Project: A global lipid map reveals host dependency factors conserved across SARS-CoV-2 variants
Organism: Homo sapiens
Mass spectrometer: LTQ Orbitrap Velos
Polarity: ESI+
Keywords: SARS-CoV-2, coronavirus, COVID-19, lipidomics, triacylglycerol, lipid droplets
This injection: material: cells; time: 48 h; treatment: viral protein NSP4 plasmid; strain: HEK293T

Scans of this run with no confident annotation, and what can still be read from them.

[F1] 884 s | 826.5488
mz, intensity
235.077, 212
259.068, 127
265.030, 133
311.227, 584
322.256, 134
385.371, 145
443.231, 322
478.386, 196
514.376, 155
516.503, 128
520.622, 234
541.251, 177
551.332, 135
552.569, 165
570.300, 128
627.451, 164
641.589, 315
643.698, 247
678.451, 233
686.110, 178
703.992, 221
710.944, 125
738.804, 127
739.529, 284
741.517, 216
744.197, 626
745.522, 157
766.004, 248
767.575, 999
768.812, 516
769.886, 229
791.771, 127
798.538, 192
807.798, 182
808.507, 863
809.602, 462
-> Ion formula probably C41H81NO13P+. This ion alone may not settle the call.

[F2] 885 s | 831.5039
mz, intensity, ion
203.034, 12, 
265.076, 22, 
282.999, 999, 
549.504, 298, 
570.867, 11, 
571.535, 244, C35H71O5+
589.479, 42, C37H66O3P+
646.619, 13, 
744.623, 10, 
813.262, 13, 
-> Likely the lipid PI 32:1 (C41H77O13P, [M+Na]+). A better scan would help confirm this.

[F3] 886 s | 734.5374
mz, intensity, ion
311.309, 41, 
339.295, 164, C24H37N+•
575.506, 999, C37H67O4+
593.484, 566, 
716.597, 43, 
-> Ion formula probably C39H77NO9P+.
Chance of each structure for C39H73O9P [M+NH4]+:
  Phosphatidyl ethanol, CCCCCCC=CCCCCCCCC(=O)OC(COC(=O)CCCCCCCC=CCCCCCCCC)COP(=O)(O)OCCO, p=13%
  not listed, p=87%

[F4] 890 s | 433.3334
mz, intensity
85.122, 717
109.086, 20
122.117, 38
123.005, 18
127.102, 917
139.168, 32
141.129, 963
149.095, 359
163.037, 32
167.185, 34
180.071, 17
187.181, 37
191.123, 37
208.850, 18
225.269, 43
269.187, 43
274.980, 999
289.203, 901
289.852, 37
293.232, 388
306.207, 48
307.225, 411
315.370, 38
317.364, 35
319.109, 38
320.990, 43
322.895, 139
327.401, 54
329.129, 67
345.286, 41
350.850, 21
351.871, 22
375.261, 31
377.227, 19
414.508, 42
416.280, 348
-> Ion formula probably C27H45O4+. A better scan would help confirm this. Much of the strong signal is not assigned to this ion.

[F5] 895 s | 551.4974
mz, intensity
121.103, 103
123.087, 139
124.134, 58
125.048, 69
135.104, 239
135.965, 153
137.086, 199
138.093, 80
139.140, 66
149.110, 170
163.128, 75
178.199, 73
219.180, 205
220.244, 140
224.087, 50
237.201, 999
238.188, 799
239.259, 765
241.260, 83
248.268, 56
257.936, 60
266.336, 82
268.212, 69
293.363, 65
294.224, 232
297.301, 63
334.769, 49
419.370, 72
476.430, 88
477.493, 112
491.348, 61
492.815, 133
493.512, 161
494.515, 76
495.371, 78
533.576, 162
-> Ion formula probably C35H65O4+. What was isolated is the M+2 isotope of that ion.

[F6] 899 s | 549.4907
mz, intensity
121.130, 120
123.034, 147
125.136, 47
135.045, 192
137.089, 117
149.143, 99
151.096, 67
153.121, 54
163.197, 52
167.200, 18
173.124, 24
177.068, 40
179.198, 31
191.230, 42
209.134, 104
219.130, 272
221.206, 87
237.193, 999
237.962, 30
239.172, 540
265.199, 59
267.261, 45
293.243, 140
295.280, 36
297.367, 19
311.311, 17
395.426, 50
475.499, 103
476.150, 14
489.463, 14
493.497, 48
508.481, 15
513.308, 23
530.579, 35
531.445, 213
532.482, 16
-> The ion is C35H65O4+. A better scan would help confirm this. Much of the strong signal is not assigned to this ion.

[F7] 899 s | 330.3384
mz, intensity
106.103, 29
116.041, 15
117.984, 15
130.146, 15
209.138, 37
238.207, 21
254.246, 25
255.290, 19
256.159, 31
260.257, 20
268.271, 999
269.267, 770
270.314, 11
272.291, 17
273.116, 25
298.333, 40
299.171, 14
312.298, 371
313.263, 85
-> Ion formula probably C20H44NO2+. Much of the strong signal is not assigned to this ion.

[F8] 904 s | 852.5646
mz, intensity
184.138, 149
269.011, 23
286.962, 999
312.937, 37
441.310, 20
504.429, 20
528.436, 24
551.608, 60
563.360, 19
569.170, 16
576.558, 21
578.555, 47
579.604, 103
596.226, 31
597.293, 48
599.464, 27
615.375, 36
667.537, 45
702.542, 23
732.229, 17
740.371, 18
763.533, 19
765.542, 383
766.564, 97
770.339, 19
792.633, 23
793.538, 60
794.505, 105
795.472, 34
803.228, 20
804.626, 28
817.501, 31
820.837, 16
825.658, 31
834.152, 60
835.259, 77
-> Ion formula probably C48H79NNaO10+. This ion alone may not settle the call. Much of the strong signal is not assigned to this ion.
